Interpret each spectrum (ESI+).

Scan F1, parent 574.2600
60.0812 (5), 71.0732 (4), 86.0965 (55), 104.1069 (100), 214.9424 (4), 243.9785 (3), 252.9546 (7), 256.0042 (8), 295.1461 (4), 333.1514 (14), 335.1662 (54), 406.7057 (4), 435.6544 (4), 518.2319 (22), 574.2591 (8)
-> Fragments with one fitting formula: 104.1069 C5H14NO+, 86.0965 C5H12N+, 60.0812 C3H10N+. RT = 356 s

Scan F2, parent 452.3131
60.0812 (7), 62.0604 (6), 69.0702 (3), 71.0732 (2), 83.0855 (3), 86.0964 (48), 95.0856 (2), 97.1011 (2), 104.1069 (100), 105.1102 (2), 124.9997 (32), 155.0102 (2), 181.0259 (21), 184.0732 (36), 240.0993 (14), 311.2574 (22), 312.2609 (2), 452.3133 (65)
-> Likely formula C22H46NO6P ([M+H]+, ion C22H47NO6P+). RT = 342 s.
Assigned peaks: 60.0812 C3H10N+; 62.0604 C2H8NO+; 86.0964 C5H12N+; 104.1069 C5H14NO+; 124.9997 C2H6O4P+; 181.0259 C5H10O5P+; 184.0732 C5H15NO4P+; 240.0993 C8H19NO5P+; 311.2574 C19H35O3+; 452.3133 precursor

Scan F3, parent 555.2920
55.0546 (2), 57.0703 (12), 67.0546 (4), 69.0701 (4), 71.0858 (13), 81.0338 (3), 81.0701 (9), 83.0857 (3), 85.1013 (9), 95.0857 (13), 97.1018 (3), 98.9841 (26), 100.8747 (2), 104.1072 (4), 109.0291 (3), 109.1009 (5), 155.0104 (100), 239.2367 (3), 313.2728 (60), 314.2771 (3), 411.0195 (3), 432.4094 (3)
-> Probably LPI 16:0, C25H49O12P, as [M+H-H2O]+. RT = 360 s.
Assigned peaks: 57.0703 C4H9+; 71.0858 C5H11+; 81.0701 C6H9+; 85.1013 C6H13+; 95.0857 C7H11+; 98.9841 H4O4P+; 109.1009 C8H13+; 155.0104 C3H8O5P+; 313.2728 C19H37O3+

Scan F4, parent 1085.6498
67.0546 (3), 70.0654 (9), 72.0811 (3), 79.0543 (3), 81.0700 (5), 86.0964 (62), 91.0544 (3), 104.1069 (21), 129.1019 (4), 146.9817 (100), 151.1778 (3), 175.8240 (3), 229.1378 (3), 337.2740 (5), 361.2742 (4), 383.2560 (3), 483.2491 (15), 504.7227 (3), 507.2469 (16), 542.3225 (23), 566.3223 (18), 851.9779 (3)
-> Best ion formula, uncertain: C54H100N2NaO14P2+. Another ion of the same compound would help confirm this. RT = 352 s.
Assigned peaks: 70.0654 C4H8N+; 81.0700 C6H9+; 86.0964 C5H12N+; 104.1069 C5H14NO+; 146.9817 C2H5NaO4P+

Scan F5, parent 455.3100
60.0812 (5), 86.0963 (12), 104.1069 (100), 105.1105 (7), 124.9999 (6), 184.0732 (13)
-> Ranked ion formulas (unconfirmed): C24H43N2O6+ 0.11. Fragments with one fitting formula: 104.1069 C5H14NO+, 86.0963 C5H12N+. RT = 349 s

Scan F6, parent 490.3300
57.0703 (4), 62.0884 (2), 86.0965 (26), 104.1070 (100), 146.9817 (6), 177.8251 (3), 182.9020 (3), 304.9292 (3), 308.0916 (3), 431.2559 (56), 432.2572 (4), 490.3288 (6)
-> Neutral losses: C3H9N to 431.2559. Fragments with one fitting formula: 104.1070 C5H14NO+, 86.0965 C5H12N+. RT = 359 s

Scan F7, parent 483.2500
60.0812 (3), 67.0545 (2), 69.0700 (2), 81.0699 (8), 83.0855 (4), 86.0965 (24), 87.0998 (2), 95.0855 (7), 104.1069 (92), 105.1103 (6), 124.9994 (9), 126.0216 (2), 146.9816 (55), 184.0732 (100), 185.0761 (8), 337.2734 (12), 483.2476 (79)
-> Fragments with one fitting formula: 104.1069 C5H14NO+, 95.0855 C7H11+, 86.0965 C5H12N+, 81.0699 C6H9+. RT = 356 s

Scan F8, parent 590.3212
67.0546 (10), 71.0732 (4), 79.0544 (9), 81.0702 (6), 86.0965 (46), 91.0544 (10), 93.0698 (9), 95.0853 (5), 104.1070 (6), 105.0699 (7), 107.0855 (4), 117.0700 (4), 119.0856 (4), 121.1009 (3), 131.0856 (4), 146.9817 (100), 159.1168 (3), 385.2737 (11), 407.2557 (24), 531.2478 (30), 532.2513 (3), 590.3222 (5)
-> Tentatively the lipid LPC 22:6 (C30H50NO7P, [M+Na]+). RT = 353 s.
Assigned peaks: 67.0546 C5H7+; 79.0544 C6H7+; 81.0702 C6H9+; 86.0965 C5H12N+; 91.0544 C7H7+; 93.0698 C7H9+; 95.0853 C7H11+; 104.1070 C5H14NO+; 105.0699 C8H9+; 119.0856 C9H11+; 131.0856 C10H11+; 146.9817 C2H5NaO4P+; 385.2737 C25H37O3+; 531.2478 C27H41NaO7P+ (C3H9N lost); 590.3222 precursor

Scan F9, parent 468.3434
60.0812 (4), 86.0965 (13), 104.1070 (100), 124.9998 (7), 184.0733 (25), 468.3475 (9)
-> Probably LPC O-15:0, C23H50NO6P, as [M+H]+. RT = 358 s.
Assigned peaks: 60.0812 C3H10N+; 86.0965 C5H12N+; 104.1070 C5H14NO+; 124.9998 C2H6O4P+; 184.0733 C5H15NO4P+; 468.3475 precursor

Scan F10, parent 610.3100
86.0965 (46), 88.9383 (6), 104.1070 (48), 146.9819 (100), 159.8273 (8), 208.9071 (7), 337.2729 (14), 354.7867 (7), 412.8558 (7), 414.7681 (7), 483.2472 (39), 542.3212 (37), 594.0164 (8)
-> Fragments with one fitting formula: 104.1070 C5H14NO+, 86.0965 C5H12N+. RT = 352 s

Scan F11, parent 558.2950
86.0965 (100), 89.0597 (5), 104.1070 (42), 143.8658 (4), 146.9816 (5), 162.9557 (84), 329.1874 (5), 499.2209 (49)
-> Likely formula C26H50NO7P ([M+K]+, ion C26H50KNO7P+). RT = 350 s.
Assigned peaks: 86.0965 C5H12N+; 104.1070 C5H14NO+; 162.9557 C2H5KO4P+; 499.2209 C23H41KO7P+ (C3H9N lost)

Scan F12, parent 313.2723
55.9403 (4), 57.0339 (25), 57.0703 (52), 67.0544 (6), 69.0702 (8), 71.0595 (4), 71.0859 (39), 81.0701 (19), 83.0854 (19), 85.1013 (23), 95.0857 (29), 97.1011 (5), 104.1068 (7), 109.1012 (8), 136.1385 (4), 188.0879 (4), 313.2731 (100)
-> Probably MG 16:0, C19H38O4, as [M+H-H2O]+. RT = 358 s.
Assigned peaks: 57.0339 C3H5O+; 57.0703 C4H9+; 67.0544 C5H7+; 69.0702 C5H9+; 71.0859 C5H11+; 81.0701 C6H9+; 83.0854 C6H11+; 85.1013 C6H13+; 95.0857 C7H11+; 97.1011 C7H13+; 109.1012 C8H13+; 313.2731 precursor

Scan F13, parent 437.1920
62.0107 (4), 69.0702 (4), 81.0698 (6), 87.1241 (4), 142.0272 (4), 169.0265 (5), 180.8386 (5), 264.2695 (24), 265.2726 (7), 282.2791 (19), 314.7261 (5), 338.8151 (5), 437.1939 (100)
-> Best ion formula, uncertain: C24H30NaO6+. A better scan would help confirm this. RT = 361 s

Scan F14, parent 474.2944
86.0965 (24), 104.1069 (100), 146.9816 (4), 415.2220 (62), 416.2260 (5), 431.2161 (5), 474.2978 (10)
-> Tentatively the lipid LPC O-14:1 (C22H46NO6P, [M+Na]+). RT = 342 s.
Assigned peaks: 86.0965 C5H12N+; 104.1069 C5H14NO+; 415.2220 C19H37NaO6P+ (C3H9N lost); 474.2978 precursor

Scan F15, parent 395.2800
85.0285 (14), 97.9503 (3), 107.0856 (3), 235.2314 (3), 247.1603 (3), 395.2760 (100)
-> Fragments with one fitting formula: 107.0856 C8H11+, 85.0285 C4H5O2+. RT = 353 s

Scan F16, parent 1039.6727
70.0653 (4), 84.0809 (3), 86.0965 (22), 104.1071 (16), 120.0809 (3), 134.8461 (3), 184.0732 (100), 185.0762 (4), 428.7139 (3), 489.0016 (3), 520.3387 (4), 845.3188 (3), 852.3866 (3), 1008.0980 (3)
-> Best ion formula, uncertain: C52H101N2O14P2+. RT = 352 s.
Assigned peaks: 70.0653 C4H8N+; 86.0965 C5H12N+; 104.1071 C5H14NO+; 184.0732 C5H15NO4P+

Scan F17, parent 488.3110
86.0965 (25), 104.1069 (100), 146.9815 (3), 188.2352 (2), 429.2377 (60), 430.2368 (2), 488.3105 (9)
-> Likely formula C23H48NO6P ([M+Na]+, ion C23H48NNaO6P+). RT = 360 s.
Assigned peaks: 86.0965 C5H12N+; 104.1069 C5H14NO+; 429.2377 C20H39NaO6P+ (C3H9N lost); 488.3105 precursor

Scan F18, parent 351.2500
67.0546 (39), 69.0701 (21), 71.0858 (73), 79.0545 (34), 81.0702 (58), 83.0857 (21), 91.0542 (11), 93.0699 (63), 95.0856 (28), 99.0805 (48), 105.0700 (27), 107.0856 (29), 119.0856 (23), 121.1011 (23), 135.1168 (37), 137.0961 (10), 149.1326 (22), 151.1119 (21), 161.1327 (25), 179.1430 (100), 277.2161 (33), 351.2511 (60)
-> Probably MG 16:1, C19H36O4, as [M+Na]+. Another ion of the same compound would help confirm this. RT = 354 s.
Assigned peaks: 67.0546 C5H7+; 69.0701 C5H9+; 71.0858 C5H11+; 79.0545 C6H7+; 81.0702 C6H9+; 83.0857 C6H11+; 91.0542 C7H7+; 93.0699 C7H9+; 95.0856 C7H11+; 99.0805 C6H11O+; 105.0700 C8H9+; 107.0856 C8H11+; 119.0856 C9H11+; 121.1011 C9H13+; 135.1168 C10H15+; 137.0961 C9H13O+; 149.1326 C11H17+; 151.1119 C10H15O+; 161.1327 C12H17+; 179.1430 C12H19O+; 277.2161 C18H29O2+ (CH7NaO2 lost); 351.2511 precursor

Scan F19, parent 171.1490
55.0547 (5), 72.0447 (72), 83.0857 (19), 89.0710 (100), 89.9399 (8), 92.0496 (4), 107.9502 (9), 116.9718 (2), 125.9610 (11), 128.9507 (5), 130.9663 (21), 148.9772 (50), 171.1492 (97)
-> Tentatively 3-Cyclohexyl-1,1-dimethylurea, CN(C)C(=O)NC1CCCCC1 or a related isomer (C9H18N2O, [M+H]+). RT = 349 s.
Assigned peaks: 55.0547 C4H7+; 72.0447 C3H6NO+ (C6H13N lost); 83.0857 C6H11+ (C3H8N2O lost); 89.0710 C3H9N2O+ (C6H10 lost); 92.0496 C6H6N+ (C3H13NO lost); 171.1492 precursor
Ranked candidates for C9H18N2O [M+H]+: 3-Cyclohexyl-1,1-dimethylurea, CN(C)C(=O)NC1CCCCC1, p=35%; something else, p=65%

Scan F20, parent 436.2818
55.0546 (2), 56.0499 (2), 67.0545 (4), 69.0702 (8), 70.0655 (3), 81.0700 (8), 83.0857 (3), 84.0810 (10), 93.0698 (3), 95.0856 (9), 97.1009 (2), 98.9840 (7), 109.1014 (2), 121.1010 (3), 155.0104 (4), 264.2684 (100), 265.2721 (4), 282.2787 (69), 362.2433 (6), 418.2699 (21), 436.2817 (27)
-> Tentatively the lipid LPE O-16:2 (C21H42NO6P, [M+H]+). RT = 352 s.
Assigned peaks: 69.0702 C5H9+; 81.0700 C6H9+; 84.0810 C5H10N+; 95.0856 C7H11+; 98.9840 H4O4P+; 264.2684 C18H34N+; 282.2787 C18H36NO+; 436.2817 precursor

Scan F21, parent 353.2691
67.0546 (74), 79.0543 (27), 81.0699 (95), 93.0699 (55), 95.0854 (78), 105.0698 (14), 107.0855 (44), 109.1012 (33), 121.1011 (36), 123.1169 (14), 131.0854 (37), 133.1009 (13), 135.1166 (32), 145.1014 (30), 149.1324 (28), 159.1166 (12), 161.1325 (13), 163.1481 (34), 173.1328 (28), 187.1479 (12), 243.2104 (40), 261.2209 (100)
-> Tentatively the lipid MG 18:3 (C21H36O4, [M+H]+). RT = 345 s.
Assigned peaks: 67.0546 C5H7+; 79.0543 C6H7+; 81.0699 C6H9+; 93.0699 C7H9+; 95.0854 C7H11+; 105.0698 C8H9+; 107.0855 C8H11+; 109.1012 C8H13+; 121.1011 C9H13+; 123.1169 C9H15+; 131.0854 C10H11+; 133.1009 C10H13+; 135.1166 C10H15+; 145.1014 C11H13+; 149.1324 C11H17+; 159.1166 C12H15+; 161.1325 C12H17+; 163.1481 C12H19+; 173.1328 C13H17+; 187.1479 C14H19+; 243.2104 C18H27+; 261.2209 C18H29O+ (C3H8O3 lost)

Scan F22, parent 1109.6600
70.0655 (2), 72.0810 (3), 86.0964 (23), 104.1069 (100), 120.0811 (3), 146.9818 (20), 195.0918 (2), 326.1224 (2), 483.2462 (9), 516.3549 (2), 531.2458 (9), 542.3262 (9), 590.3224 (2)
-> Fragments with one fitting formula: 104.1069 C5H14NO+, 86.0964 C5H12N+. RT = 357 s

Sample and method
Species: Mus musculus
Acquired on: Q Exactive
Study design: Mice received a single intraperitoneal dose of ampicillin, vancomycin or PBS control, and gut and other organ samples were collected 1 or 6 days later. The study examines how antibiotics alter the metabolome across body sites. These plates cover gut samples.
Material: stomach
Extract: methanol-water (1:1)
Method: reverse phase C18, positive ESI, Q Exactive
Dataset: ABX 3D Mouse Plates 1-16
Tags: 3DMouse
